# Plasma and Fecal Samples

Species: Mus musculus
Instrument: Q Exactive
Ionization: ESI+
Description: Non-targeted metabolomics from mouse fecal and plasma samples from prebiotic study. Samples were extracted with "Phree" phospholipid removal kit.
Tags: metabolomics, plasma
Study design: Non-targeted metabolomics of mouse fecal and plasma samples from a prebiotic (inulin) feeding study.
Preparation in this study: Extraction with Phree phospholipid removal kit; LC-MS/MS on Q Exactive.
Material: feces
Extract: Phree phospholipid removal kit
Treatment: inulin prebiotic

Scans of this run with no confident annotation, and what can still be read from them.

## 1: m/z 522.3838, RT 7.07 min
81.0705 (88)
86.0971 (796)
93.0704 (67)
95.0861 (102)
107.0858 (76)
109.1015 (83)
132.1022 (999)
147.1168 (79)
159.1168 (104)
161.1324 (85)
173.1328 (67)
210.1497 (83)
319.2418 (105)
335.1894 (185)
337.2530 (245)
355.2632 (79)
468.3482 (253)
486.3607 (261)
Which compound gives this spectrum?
Small ions: 173.1328 C13H17+, 161.1324 C12H17+, 159.1168 C12H15+, 147.1168 C11H15+, 132.1022 C6H14NO2+, 109.1015 C8H13+, 107.0858 C8H11+, 95.0861 C7H11+, 93.0704 C7H9+, 86.0971 C5H12N+, 81.0705 C6H9+. Often a marker: 86.0971 (leucine or isoleucine immonium); isomers are possible. No formula scored well. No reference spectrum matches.

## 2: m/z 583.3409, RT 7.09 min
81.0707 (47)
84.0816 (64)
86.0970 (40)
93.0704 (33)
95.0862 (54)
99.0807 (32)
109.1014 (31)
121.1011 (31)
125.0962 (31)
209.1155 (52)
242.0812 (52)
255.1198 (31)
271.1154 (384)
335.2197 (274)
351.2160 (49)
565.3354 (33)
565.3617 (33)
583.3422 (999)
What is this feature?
Small ions: 121.1011 C9H13+, 109.1014 C8H13+, 99.0807 C6H11O+, 95.0862 C7H11+, 93.0704 C7H9+, 86.0970 C5H12N+, 84.0816 C5H10N+, 81.0707 C6H9+. Often a marker: 84.0816 (lysine or pipecolate immonium); isomers are possible. Formula candidates: C30H51N2O7S+ 0.14. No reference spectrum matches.

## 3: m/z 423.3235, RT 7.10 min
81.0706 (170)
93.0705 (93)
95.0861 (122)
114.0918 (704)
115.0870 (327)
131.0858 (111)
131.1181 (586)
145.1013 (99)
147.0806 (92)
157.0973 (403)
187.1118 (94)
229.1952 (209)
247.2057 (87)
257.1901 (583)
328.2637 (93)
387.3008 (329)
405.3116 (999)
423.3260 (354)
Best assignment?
Ion C24H43N2O4+, likely [M+H]+ of C24H42N2O4; structure open. Estimated probability 0.88.
Assigned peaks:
  423.3260 C24H43N2O4+ (precursor)
  405.3116 C24H41N2O3+ (loss of H2O)
  387.3008 C24H39N2O2+ (loss of 2 H2O)
  328.2637 C22H34NO+ (loss of C2H9NO3)
  247.2057 C17H27O+ (loss of C7H16N2O3)
  229.1952 C17H25+ (loss of C7H18N2O4)
  187.1118 C13H15O+
  157.0973 C7H13N2O2+
  147.0806 C10H11O+
  145.1013 C11H13+
  131.1181 C6H15N2O+
  131.0858 C10H11+
  115.0870 C5H11N2O+
  114.0918 C6H12NO+
  95.0861 C7H11+
  93.0705 C7H9+
  81.0706 C6H9+

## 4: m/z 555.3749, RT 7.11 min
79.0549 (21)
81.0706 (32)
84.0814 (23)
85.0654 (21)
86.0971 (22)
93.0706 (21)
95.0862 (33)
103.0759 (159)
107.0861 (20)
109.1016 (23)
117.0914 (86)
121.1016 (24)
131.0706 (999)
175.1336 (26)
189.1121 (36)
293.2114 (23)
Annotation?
Tentative composition C27H55O11+. Estimated probability 0.85.
Assigned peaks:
  131.0706 C6H11O3+
  117.0914 C6H13O2+
  103.0759 C5H11O2+

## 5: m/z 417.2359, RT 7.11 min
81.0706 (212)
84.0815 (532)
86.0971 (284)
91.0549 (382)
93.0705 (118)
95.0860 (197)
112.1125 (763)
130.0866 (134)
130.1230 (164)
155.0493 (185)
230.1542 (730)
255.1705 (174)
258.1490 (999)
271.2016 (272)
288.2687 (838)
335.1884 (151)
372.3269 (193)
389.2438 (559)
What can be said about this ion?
Small ions: 130.1230 C7H16NO+, 130.0866 C6H12NO2+, 112.1125 C7H14N+, 95.0860 C7H11+, 93.0705 C7H9+, 91.0549 C7H7+, 86.0971 C5H12N+, 84.0815 C5H10N+, 81.0706 C6H9+. Often a marker: 91.0549 (benzyl or tropylium), 86.0971 (leucine or isoleucine immonium), 84.0815 (lysine or pipecolate immonium); isomers are possible. No formula scored well. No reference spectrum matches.

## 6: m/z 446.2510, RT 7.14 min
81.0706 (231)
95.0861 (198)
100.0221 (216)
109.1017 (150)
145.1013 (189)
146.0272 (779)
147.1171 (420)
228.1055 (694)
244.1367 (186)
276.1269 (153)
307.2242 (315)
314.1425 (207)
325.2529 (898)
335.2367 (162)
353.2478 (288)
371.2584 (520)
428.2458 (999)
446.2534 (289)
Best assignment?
Tentative composition C23H37NNaO6+.

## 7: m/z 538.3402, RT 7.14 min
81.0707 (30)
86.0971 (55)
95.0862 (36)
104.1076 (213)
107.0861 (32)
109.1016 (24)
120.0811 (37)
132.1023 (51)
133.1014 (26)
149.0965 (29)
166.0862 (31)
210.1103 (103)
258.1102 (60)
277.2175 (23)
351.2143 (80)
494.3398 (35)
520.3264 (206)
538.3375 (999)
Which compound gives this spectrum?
Tentative composition C29H48NO8+. This spectrum alone may not be enough to confirm it. Estimated probability 0.65.
Assigned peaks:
  538.3375 C29H48NO8+ (precursor)
  520.3264 C29H46NO7+ (loss of H2O)
  277.2175 C18H29O2+
  258.1102 C12H18O6+•
  166.0862 C9H12NO2+
  149.0965 C10H13O+
  133.1014 C10H13+
  132.1023 C6H14NO2+
  120.0811 C8H10N+
  109.1016 C8H13+
  107.0861 C8H11+
  104.1076 C5H14NO+
  95.0862 C7H11+
  86.0971 C5H12N+
  81.0707 C6H9+

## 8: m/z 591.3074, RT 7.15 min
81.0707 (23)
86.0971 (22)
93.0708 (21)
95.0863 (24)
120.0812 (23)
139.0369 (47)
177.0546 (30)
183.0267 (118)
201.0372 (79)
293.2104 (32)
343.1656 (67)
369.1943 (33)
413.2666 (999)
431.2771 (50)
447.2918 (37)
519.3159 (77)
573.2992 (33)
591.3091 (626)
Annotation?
Formula candidates: C31H47N2O7S+ 0.11. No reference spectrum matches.

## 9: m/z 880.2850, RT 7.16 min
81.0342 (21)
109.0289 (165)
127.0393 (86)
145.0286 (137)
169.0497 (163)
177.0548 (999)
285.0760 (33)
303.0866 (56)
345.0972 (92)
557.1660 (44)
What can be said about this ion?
Tentatively COc1cc(C=CC(=O)OCC2OC(COC(C)=O)(OC3OC(COC(C)=O)C(O)C(OC(C)=O)C3OC(C)=O)C(OC(=O)C=Cc3ccc(O)c(OC)c3)C2O)ccc1O or a related isomer (C40H46O21, [M+NH4]+). Class: Carboxylic acids and derivatives. Estimated probability 0.53.
Ranked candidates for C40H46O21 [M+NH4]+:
  COc1cc(C=CC(=O)OCC2OC(COC(C)=O)(OC3OC(COC(C)=O)C(OC(C)=O)C(O)C3OC(C)=O)C(OC(=O)C=Cc3ccc(O)c(OC)c3)C2O)ccc1O, p=0.30
  COc1cc(C=CC(=O)OCC2OC(COC(C)=O)(OC3OC(COC(C)=O)C(O)C(OC(C)=O)C3OC(C)=O)C(OC(=O)C=Cc3ccc(O)c(OC)c3)C2O)ccc1O, p=0.19
  COc1cc(C=CC(=O)OCC2OC(COC(C)=O)(OC3OC(COC(C)=O)C(OC(C)=O)C(OC(C)=O)C3O)C(OC(=O)C=Cc3ccc(O)c(OC)c3)C2O)ccc1O, p=0.09
  something else, p=0.42
Assigned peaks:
  557.1660 C28H29O12+
  345.0972 C18H17O7+
  303.0866 C16H15O6+
  177.0548 C10H9O3+
  169.0497 C8H9O4+
  145.0286 C9H5O2+
  127.0393 C6H7O3+
  109.0289 C6H5O2+

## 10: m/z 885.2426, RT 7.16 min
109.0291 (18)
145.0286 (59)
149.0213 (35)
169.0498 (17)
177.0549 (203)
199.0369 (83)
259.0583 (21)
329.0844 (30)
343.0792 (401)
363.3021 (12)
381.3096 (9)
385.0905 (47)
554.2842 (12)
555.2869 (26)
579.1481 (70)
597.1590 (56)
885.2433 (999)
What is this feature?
Tentatively COc1cc(C=CC(=O)OCC2OC(COC(C)=O)(OC3OC(COC(C)=O)C(O)C(OC(C)=O)C3OC(C)=O)C(OC(=O)C=Cc3ccc(O)c(OC)c3)C2O)ccc1O or a related isomer (C40H46O21, [M+Na]+). Class: Carboxylic acids and derivatives. Estimated probability 0.53.
Ranked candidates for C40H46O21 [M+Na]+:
  COc1cc(C=CC(=O)OCC2OC(COC(C)=O)(OC3OC(COC(C)=O)C(OC(C)=O)C(O)C3OC(C)=O)C(OC(=O)C=Cc3ccc(O)c(OC)c3)C2O)ccc1O, p=0.30
  COc1cc(C=CC(=O)OCC2OC(COC(C)=O)(OC3OC(COC(C)=O)C(O)C(OC(C)=O)C3OC(C)=O)C(OC(=O)C=Cc3ccc(O)c(OC)c3)C2O)ccc1O, p=0.19
  COc1cc(C=CC(=O)OCC2OC(COC(C)=O)(OC3OC(COC(C)=O)C(OC(C)=O)C(OC(C)=O)C3O)C(OC(=O)C=Cc3ccc(O)c(OC)c3)C2O)ccc1O, p=0.12
  COc1cc(C=CC(=O)OCC2OC(CO)(OC3OC(COC(C)=O)C(OC(C)=O)C(OC(C)=O)C3OC(C)=O)C(OC(=O)C=Cc3ccc(O)c(OC)c3)C2O)ccc1O, p=0.06
  something else, p=0.33
Assigned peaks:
  885.2433 C40H46NaO21+ (precursor)
  385.0905 C18H18NaO8+
  343.0792 C16H16NaO7+
  329.0844 C12H18NaO9+
  259.0583 C12H12NaO5+
  199.0369 C10H8NaO3+
  177.0549 C10H9O3+
  169.0498 C8H9O4+
  149.0213 C6H6NaO3+
  145.0286 C9H5O2+
  109.0291 C6H5O2+

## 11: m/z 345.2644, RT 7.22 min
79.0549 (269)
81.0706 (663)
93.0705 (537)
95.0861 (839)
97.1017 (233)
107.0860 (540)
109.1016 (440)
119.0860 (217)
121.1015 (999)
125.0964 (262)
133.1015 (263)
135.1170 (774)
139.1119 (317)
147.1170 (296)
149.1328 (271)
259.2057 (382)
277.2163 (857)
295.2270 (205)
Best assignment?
A weak lead: FA 18:1;O3 methyl ester, C19H36O5, [M+H]+. Estimated probability 0.53.
Assigned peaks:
  295.2270 C18H31O3+ (loss of CH6O2)
  277.2163 C18H29O2+ (loss of CH8O3)
  259.2057 C18H27O+ (loss of CH10O4)
  149.1328 C11H17+ (loss of C8H20O5)
  147.1170 C11H15+ (loss of C8H22O5)
  139.1119 C9H15O+
  135.1170 C10H15+
  133.1015 C10H13+
  125.0964 C8H13O+
  121.1015 C9H13+
  119.0860 C9H11+
  109.1016 C8H13+
  107.0860 C8H11+
  97.1017 C7H13+
  95.0861 C7H11+
  93.0705 C7H9+
  81.0706 C6H9+
  79.0549 C6H7+

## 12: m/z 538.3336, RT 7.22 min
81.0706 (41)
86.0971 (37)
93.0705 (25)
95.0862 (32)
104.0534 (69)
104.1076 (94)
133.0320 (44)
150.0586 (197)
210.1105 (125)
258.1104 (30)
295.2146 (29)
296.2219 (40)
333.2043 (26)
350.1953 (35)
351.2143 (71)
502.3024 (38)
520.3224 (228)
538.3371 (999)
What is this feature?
Mass differences fit H2O to 520.3224. Formula candidates: C26H53NO6PS+ 0.64. Top candidate: [M+H]+ of C26H52NO6PS. If C26H53NO6PS+: fragments: 520.3224 C26H51NO5PS+, 351.2143 C17H36O3PS+, 296.2219 C17H30NO3+, 258.1104 C8H21NO6P+, 150.0586 C5H12NO2S+, 133.0320 C5H9O2S+, 104.1076 C5H14NO+, 104.0534 C4H10NS+, 95.0862 C7H11+, 93.0705 C7H9+, 86.0971 C5H12N+, 81.0706 C6H9+. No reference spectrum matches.

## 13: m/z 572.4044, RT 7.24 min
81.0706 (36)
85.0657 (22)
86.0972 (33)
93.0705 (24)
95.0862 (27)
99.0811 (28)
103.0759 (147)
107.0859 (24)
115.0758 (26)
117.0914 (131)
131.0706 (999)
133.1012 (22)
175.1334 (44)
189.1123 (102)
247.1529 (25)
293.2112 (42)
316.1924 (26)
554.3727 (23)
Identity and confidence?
Small ions: 131.0706 C6H11O3+, 117.0914 C6H13O2+, 103.0759 C5H11O2+. No formula scored well. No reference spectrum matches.

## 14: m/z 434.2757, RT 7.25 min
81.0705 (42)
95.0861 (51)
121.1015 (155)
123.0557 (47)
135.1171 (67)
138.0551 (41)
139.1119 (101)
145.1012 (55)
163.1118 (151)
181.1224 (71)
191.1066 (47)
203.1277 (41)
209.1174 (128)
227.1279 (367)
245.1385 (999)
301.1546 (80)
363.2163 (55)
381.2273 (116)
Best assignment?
Ion C21H40NO8+, likely [M+NH4]+ of C21H36O8; structure open. Estimated probability 0.90.
Assigned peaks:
  381.2273 C21H33O6+ (loss of 2 H2O + NH3)
  363.2163 C21H31O5+ (loss of H9NO3)
  245.1385 C12H21O5+ (loss of C9H19NO3)
  227.1279 C12H19O4+
  209.1174 C12H17O3+
  203.1277 C10H19O4+
  191.1066 C12H15O2+
  181.1224 C11H17O2+
  163.1118 C11H15O+
  145.1012 C11H13+
  139.1119 C9H15O+
  135.1171 C10H15+
  121.1015 C9H13+
  95.0861 C7H11+
  81.0705 C6H9+

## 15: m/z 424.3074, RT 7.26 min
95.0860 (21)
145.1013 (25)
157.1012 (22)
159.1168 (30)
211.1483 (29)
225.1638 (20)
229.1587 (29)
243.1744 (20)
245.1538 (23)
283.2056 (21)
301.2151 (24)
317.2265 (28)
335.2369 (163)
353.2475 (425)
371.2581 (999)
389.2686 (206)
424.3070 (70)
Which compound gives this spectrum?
[M+NH4]+ of C24H38O5; probably 3-Dehydrocholic acid, CC(CCC(=O)O)C1CCC2C3C(O)CC4CC(=O)CCC4(C)C3CC(O)C12C or a near isomer. Class: Steroids and steroid derivatives. Estimated probability 0.82.
Ranked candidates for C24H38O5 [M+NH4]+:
  3-Dehydrocholic acid, CC(CCC(=O)O)C1CCC2C3C(O)CC4CC(=O)CCC4(C)C3CC(O)C12C, p=0.42
  6alpha,7alpha-Dihydroxy-3-oxo-5beta-cholan-24-oic Acid, CC(CCC(=O)O)C1CCC2C3C(O)C(O)C4CC(=O)CCC4(C)C3CCC12C, p=0.06
  6beta,12alpha-Dihydroxy-3-oxo-5beta-cholan-24-oic Acid, CC(CCC(=O)O)C1CCC2C3CC(O)C4CC(=O)CCC4(C)C3CC(O)C12C, p=0.05
  CC(CCC(=O)O)C1CCC2C3CCC4CC(O)CC(=O)C4(C)C3CC(O)C12C, p=0.05
  something else, p=0.42
Assigned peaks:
  424.3070 C24H42NO5+ (precursor)
  389.2686 C24H37O4+ (loss of H2O + NH3)
  371.2581 C24H35O3+ (loss of 2 H2O + NH3)
  353.2475 C24H33O2+ (loss of H9NO3)
  335.2369 C24H31O+ (loss of H11NO4)

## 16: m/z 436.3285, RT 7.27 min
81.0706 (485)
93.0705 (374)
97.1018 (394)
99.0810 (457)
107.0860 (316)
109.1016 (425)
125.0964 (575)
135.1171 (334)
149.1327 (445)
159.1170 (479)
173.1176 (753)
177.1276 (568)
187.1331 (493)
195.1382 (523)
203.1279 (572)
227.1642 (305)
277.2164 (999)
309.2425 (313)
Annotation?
Ion C22H46NO7+, likely [M+NH4]+ of C22H42O7; structure open. Estimated probability 0.85.
Assigned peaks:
  309.2425 C19H33O3+ (loss of C3H13NO4)
  227.1642 C13H23O3+
  203.1279 C10H19O4+
  195.1382 C12H19O2+
  187.1331 C10H19O3+
  177.1276 C12H17O+
  173.1176 C9H17O3+
  159.1170 C12H15+
  149.1327 C11H17+
  135.1171 C10H15+
  125.0964 C8H13O+
  109.1016 C8H13+
  107.0860 C8H11+
  99.0810 C6H11O+
  97.1018 C7H13+
  93.0705 C7H9+
  81.0706 C6H9+

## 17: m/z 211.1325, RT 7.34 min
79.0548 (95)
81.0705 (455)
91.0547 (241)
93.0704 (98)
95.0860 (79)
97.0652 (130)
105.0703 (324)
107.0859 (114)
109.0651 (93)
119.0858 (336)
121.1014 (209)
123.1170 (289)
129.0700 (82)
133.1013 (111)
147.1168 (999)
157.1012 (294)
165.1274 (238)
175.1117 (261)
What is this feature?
A weak lead: FA 12:2;O2, C12H20O4, [M+H-H2O]+. Estimated probability 0.50.
Assigned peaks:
  175.1117 C12H15O+ (loss of 2 H2O)
  165.1274 C11H17O+ (loss of CH2O2)
  157.1012 C12H13+ (loss of 3 H2O)
  147.1168 C11H15+ (loss of CH2O2 + H2O)
  133.1013 C10H13+ (loss of C2H6O3)
  129.0700 C10H9+ (loss of C2H10O3)
  123.1170 C9H15+ (loss of C3H4O3)
  121.1014 C9H13+ (loss of C3H6O3)
  119.0858 C9H11+ (loss of C3H8O3)
  109.0651 C7H9O+ (loss of C5H10O2)
  107.0859 C8H11+ (loss of C4H8O3)
  105.0703 C8H9+ (loss of C4H10O3)
  97.0652 C6H9O+ (loss of C6H10O2)
  95.0860 C7H11+ (loss of C5H8O3)
  93.0704 C7H9+ (loss of C5H10O3)
  91.0547 C7H7+ (loss of C5H12O3)
  81.0705 C6H9+ (loss of C6H10O3)
  79.0548 C6H7+ (loss of C6H12O3)

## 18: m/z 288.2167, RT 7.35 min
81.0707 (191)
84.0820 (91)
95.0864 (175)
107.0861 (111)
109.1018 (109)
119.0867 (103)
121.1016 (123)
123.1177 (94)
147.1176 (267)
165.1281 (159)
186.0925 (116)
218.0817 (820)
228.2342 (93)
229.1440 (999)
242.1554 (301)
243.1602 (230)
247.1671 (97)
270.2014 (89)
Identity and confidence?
Tentative composition C15H30NO4+. Estimated probability 0.59.
Ranked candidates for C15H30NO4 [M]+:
  2-(9-carboxynonanoyloxy)ethyl-trimethylazanium, C[N+](C)(C)CCOC(=O)CCCCCCCCC(=O)O (in silico), p=0.12
  something else, p=0.88
Assigned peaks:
  243.1602 C13H23O4+ (loss of C2H7N)
  229.1440 C12H21O4+ (loss of C3H9N)
  147.1176 C11H15+ (loss of C4H15NO4)
  123.1177 C9H15+ (loss of C6H15NO4)
  121.1016 C9H13+ (loss of C6H17NO4)
  119.0867 C9H11+ (loss of C6H19NO4)
  109.1018 C8H13+ (loss of C7H17NO4)
  107.0861 C8H11+ (loss of C7H19NO4)
  95.0864 C7H11+ (loss of C8H19NO4)
  81.0707 C6H9+

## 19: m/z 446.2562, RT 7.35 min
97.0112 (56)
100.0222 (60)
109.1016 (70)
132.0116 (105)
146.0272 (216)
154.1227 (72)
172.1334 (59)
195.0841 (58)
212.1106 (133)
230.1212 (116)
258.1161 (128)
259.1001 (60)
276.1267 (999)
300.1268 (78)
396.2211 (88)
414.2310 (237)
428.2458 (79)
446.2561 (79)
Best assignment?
Mass differences fit CH4O to 414.2310. Formula candidates: C22H40NO6S+ 0.58. Top candidate: [M+H]+ of C22H39NO6S. If C22H40NO6S+: main product ions: 428.2458 C22H38NO5S+, 414.2310 C21H36NO5S+, 396.2211 C21H34NO4S+, 300.1268 C14H22NO4S+, 276.1267 C12H22NO4S+, 259.1001 C12H19O4S+, 258.1161 C12H20NO3S+, 230.1212 C11H20NO2S+, 212.1106 C11H18NOS+, 195.0841 C11H15OS+, 172.1334 C9H18NO2+, 154.1227 C9H16NO+, 146.0272 C5H8NO2S+, 132.0116 C4H6NO2S+, 109.1016 C8H13+, 100.0222 C4H6NS+, 97.0112 C5H5S+. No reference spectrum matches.

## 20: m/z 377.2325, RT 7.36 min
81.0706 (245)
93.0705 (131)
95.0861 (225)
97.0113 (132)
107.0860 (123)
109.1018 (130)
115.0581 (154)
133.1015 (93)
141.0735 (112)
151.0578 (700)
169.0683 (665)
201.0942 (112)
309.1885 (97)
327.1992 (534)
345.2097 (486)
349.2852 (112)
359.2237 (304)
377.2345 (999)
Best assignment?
Tentative composition C22H33O5+. Some main peaks are unassigned, so the spectrum may be mixed.

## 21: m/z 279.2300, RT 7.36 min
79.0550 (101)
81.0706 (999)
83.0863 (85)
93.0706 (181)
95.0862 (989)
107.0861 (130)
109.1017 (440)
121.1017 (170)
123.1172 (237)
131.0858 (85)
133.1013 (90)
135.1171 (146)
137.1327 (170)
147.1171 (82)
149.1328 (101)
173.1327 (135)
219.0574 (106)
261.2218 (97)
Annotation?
Ion C18H31O2+, likely [M+H]+ of C18H30O2; structure open. Estimated probability 0.70.
Assigned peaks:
  261.2218 C18H29O+ (loss of H2O)
  149.1328 C11H17+ (loss of C7H14O2)
  147.1171 C11H15+ (loss of C7H16O2)
  137.1327 C10H17+ (loss of C8H14O2)
  135.1171 C10H15+ (loss of C8H16O2)
  133.1013 C10H13+ (loss of C8H18O2)
  131.0858 C10H11+ (loss of C8H20O2)
  123.1172 C9H15+ (loss of C9H16O2)
  121.1017 C9H13+ (loss of C9H18O2)
  109.1017 C8H13+ (loss of C10H18O2)
  107.0861 C8H11+ (loss of C10H20O2)
  95.0862 C7H11+ (loss of C11H20O2)
  93.0706 C7H9+ (loss of C11H22O2)
  83.0863 C6H11+ (loss of C12H20O2)
  81.0706 C6H9+ (loss of C12H22O2)
  79.0550 C6H7+

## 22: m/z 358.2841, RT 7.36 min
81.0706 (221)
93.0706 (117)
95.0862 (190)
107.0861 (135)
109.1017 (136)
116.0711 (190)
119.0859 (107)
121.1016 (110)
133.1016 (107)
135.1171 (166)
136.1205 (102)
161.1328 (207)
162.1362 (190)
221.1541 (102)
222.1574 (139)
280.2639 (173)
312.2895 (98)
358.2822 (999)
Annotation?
Small ions: 161.1328 C12H17+, 135.1171 C10H15+, 133.1016 C10H13+, 121.1016 C9H13+, 119.0859 C9H11+, 116.0711 C5H10NO2+, 109.1017 C8H13+, 107.0861 C8H11+, 95.0862 C7H11+, 93.0706 C7H9+, 81.0706 C6H9+. No formula scored well. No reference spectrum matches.

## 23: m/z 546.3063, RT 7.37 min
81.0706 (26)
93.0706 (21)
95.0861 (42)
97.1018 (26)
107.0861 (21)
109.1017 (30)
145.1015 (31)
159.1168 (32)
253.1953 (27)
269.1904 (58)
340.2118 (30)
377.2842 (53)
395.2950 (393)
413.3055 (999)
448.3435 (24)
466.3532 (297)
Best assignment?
Composition C27H48NO8S+; not identified further.

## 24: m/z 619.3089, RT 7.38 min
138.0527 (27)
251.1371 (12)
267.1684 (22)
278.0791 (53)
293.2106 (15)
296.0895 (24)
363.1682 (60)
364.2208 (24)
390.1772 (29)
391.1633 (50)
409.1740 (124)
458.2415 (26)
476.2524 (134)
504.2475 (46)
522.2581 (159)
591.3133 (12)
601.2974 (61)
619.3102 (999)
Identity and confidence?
Mass differences fit H2O to 601.2974. No formula scored well. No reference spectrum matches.

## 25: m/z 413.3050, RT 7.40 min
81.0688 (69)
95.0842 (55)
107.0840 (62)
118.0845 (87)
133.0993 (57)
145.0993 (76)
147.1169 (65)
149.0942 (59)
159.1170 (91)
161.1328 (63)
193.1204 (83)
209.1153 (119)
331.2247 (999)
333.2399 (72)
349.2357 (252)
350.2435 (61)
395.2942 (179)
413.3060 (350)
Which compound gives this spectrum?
Composition C27H41O3+; not identified further. A better scan would help confirm this.
